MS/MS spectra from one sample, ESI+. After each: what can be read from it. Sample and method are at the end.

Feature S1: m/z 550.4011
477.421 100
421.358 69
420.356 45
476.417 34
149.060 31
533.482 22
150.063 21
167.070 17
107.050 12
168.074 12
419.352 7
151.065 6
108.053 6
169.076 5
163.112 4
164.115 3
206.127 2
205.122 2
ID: Losses from the precursor: C5H7NO3 to 421.358. Fragments with one fitting formula: 107.050 C7H7O+. tR 494 s.

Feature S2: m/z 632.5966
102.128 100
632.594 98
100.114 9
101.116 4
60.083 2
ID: Tentative formulas, best first: C41H78NO3+ (score 0.56, explains 56%). The first would be C41H77NO3 as [M+H]+. Fragments with one fitting formula: 102.128 C6H16N+. tR 495 s.

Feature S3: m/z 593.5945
593.598 100 C38H77N2O2+ precursor
310.310 27 C20H40NO+
327.335 17
309.327 13 C20H41N2+
575.585 3 C38H75N2O+ (loss of H2O)
282.275 2
513.421 2
59.062 1
62.062 1
202.216 1 C12H28NO+
355.374 1
327.376 1
576.556 1
575.526 1
473.187 1
ID: Best ion formula, uncertain: C38H77N2O2+. This spectrum alone may not be enough to confirm it. Confidence 0.63. tR 497 s.
Candidates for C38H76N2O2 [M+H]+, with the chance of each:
CCCCCCCCCCCCCCCCCC(=O)NCCNC(=O)CCCCCCCCCCCCCCCCC: 0.35
none of these: 0.65

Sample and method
Method: reversed phase LC-QTOF
Run type: standard
Material: lipid standards
Data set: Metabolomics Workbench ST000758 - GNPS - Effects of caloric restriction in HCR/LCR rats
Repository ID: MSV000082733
